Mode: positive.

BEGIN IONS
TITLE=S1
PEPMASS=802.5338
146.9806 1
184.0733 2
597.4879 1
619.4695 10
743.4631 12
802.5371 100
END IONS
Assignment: Probably PC 36:5, C44H78NO8P, as [M+Na]+. Elutes at 5.6 min.
Fragment ions: m/z 802.5371 C44H78NNaO8P+ (precursor); m/z 743.4631 C41H69NaO8P+ (loss of C3H9N); m/z 146.9806 C2H5NaO4P+

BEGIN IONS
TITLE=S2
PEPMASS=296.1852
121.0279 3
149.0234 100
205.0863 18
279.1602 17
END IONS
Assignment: [M+NH4]+ of C16H22O4; a weak lead is Dibutyl phthalate, CCCCOC(=O)c1ccccc1C(=O)OCCCC or something close to it. Likely class: Benzene and substituted derivatives. Elutes at 5.6 min.
Possible structures for C16H22O4 [M+NH4]+ (probability): Dibutyl phthalate, CCCCOC(=O)c1ccccc1C(=O)OCCCC (0.53); Diisobutyl phthalate, CC(C)COC(=O)c1ccccc1C(=O)OCC(C)C (0.03); not listed (0.44)
Fragment ions: m/z 279.1602 C16H23O4+ (loss of NH3); m/z 149.0234 C8H5O3+ (loss of C8H21NO)

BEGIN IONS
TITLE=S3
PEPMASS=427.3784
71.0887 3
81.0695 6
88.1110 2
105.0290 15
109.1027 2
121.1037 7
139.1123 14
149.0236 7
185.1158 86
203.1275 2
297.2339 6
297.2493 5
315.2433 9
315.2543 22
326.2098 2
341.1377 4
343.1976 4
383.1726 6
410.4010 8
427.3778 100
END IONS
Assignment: Composition C26H51O4+; not identified further. This scan alone may not settle the call. Elutes at 5.6 min.

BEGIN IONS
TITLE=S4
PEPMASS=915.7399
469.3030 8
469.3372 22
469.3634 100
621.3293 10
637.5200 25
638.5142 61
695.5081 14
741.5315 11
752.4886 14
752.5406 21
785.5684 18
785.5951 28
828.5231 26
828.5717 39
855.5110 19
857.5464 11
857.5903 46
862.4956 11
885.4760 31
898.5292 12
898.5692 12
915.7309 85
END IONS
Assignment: Ion formula probably C58H100NaO6+. This scan alone may not settle the call. Elutes at 5.6 min.

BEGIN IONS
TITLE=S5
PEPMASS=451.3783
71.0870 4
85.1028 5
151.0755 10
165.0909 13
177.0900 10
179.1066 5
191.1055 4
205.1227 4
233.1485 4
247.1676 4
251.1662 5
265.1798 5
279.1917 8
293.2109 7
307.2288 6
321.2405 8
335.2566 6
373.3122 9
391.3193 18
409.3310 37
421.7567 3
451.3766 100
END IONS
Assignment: Neutral losses: C3H6 to 409.3310. Tentative formulas, best first: C28H51O4+ (84% of fragment height). Assuming C28H51O4+: fragments: 409.3310 C25H45O4+, 391.3193 C25H43O3+, 373.3122 C25H41O2+, 335.2566 C21H35O3+, 321.2405 C20H33O3+, 307.2288 C19H31O3+, 293.2109 C18H29O3+, 265.1798 C16H25O3+, 251.1662 C15H23O3+, 247.1676 C16H23O2+, 205.1227 C13H17O2+, 191.1055 C12H15O2+, 179.1066 C11H15O2+, 177.0900 C11H13O2+, 165.0909 C10H13O2+, 151.0755 C9H11O2+. Elutes at 5.6 min.

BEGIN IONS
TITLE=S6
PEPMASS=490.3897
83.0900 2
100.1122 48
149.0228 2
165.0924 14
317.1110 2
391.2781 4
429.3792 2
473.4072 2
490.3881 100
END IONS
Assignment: C30H52NO4+; most likely C30H51NO4 as [M+H]+. No structure assigned. This scan alone may not settle the call. Elutes at 5.6 min.
Fragment ions: m/z 490.3881 C30H52NO4+ (precursor); m/z 100.1122 C6H14N+

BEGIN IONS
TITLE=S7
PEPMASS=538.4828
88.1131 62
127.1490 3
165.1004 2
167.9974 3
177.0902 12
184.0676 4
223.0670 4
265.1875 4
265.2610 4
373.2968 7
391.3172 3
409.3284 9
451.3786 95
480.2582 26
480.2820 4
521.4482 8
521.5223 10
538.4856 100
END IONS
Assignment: Tentative formulas, best first: C33H64NO4+ (49% of fragment height). Assuming C33H64NO4+: main product ions: 451.3786 C28H51O4+, 409.3284 C25H45O4+, 177.0902 C11H13O2+, 88.1131 C5H14N+. Elutes at 5.6 min.

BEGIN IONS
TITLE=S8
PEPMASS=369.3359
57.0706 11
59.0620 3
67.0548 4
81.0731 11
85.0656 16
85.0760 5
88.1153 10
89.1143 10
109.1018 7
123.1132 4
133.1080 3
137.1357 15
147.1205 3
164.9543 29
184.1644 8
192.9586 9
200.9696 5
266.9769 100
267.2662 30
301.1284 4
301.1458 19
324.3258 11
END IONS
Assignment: Composition C23H45O3+; not identified further. This scan alone may not settle the call. Elutes at 5.7 min.

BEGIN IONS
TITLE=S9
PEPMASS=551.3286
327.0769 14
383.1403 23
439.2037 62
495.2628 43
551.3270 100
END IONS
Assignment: [M+H]+ of C34H47O4P; best candidate, uncertain: bis(2,4-ditert-butylphenyl) phenyl phosphate, CC(C)(C)c1ccc(OP(=O)(Oc2ccccc2)Oc2ccc(C(C)(C)C)cc2C(C)(C)C)c(C(C)(C)C)c1. Likely class: Organic phosphoric acids and derivatives. Elutes at 5.7 min.
Possible structures for C34H47O4P [M+H]+ (probability): bis(2,4-ditert-butylphenyl) phenyl phosphate, CC(C)(C)c1ccc(OP(=O)(Oc2ccccc2)Oc2ccc(C(C)(C)C)cc2C(C)(C)C)c(C(C)(C)C)c1 (0.55); not listed (0.45)
Fragment ions: m/z 551.3270 C34H48O4P+ (precursor); m/z 495.2628 C30H40O4P+ (loss of C4H8); m/z 439.2037 C26H32O4P+ (loss of C8H16); m/z 383.1403 C22H24O4P+ (loss of C12H24); m/z 327.0769 C18H16O4P+

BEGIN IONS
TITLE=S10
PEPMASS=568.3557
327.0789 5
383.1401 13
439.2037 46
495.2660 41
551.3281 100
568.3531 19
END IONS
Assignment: C34H51NO4P+; most likely C34H47O4P as [M+NH4]+. No structure assigned. Elutes at 5.7 min.
Possible structures for C34H47O4P [M+NH4]+ (probability): bis(2,4-ditert-butylphenyl) phenyl phosphate, CC(C)(C)c1ccc(OP(=O)(Oc2ccccc2)Oc2ccc(C(C)(C)C)cc2C(C)(C)C)c(C(C)(C)C)c1 (0.22); CC(C)(C)c1ccc(OP(=O)(Oc2ccc(C(C)(C)C)cc2)Oc2ccc(C(C)(C)C)cc2C(C)(C)C)cc1 (in silico) (0.12); not listed (0.66)
Fragment ions: m/z 568.3531 C34H51NO4P+ (precursor); m/z 551.3281 C34H48O4P+ (loss of NH3); m/z 495.2660 C30H40O4P+ (loss of C4H11N); m/z 439.2037 C26H32O4P+ (loss of C8H19N); m/z 383.1401 C22H24O4P+ (loss of C12H27N); m/z 327.0789 C18H16O4P+

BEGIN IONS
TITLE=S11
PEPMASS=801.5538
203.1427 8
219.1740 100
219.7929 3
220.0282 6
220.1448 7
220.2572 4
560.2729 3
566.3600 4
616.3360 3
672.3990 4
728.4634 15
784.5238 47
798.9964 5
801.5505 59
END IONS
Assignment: [M+NH4]+ of C48H69N3O6; best candidate, uncertain: Irganox 3114, CC(C)(C)c1cc(Cn2c(=O)n(Cc3cc(C(C)(C)C)c(O)c(C(C)(C)C)c3)c(=O)n(Cc3cc(C(C)(C)C)c(O)c(C(C)(C)C)c3)c2=O)cc(C(C)(C)C)c1O. Likely class: Benzene and substituted derivatives. Elutes at 5.7 min.
Possible structures for C48H69N3O6 [M+NH4]+ (probability): Irganox 3114, CC(C)(C)c1cc(Cn2c(=O)n(Cc3cc(C(C)(C)C)c(O)c(C(C)(C)C)c3)c(=O)n(Cc3cc(C(C)(C)C)c(O)c(C(C)(C)C)c3)c2=O)cc(C(C)(C)C)c1O (0.66); not listed (0.34)
Fragment ions: m/z 801.5505 C48H73N4O6+ (precursor); m/z 784.5238 C48H70N3O6+ (loss of NH3); m/z 728.4634 C44H62N3O6+ (loss of C4H11N); m/z 672.3990 C40H54N3O6+ (loss of C8H19N); m/z 220.1448 C12H18N3O+; m/z 219.1740 C15H23O+; m/z 203.1427 C14H19O+

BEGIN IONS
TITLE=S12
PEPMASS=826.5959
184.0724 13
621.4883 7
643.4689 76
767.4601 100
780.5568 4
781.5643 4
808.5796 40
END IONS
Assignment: Ion formula probably C46H85NO9P+. This ion alone may not settle the call. Elutes at 5.7 min.
Fragment ions: m/z 808.5796 C46H83NO8P+ (loss of H2O); m/z 643.4689 C36H68O7P+ (loss of C10H17NO2); m/z 184.0724 C5H15NO4P+

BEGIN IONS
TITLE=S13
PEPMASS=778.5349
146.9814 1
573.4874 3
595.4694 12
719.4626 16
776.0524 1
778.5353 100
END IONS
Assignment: Ion formula probably C42H78NNaO8P+. Elutes at 5.8 min.
Fragment ions: m/z 778.5353 C42H78NNaO8P+ (precursor); m/z 719.4626 C39H69NaO8P+ (loss of C3H9N); m/z 146.9814 C2H5NaO4P+

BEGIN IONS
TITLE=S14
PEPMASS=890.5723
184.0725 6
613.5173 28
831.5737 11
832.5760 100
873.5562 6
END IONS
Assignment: Composition C46H85NO13P+; not identified further. Elutes at 5.8 min.

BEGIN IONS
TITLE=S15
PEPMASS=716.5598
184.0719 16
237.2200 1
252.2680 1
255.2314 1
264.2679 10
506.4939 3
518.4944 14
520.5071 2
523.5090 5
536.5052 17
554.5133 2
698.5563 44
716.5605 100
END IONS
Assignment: Tentative formulas, best first: C47H74NO4+ (98% of fragment height). Elutes at 6.0 min.

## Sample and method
Source: Mus musculus
Sample metadata: time: 16 weeks of age; strain: C57BL/6; material: plasma; treatment: high-fat diet
Title: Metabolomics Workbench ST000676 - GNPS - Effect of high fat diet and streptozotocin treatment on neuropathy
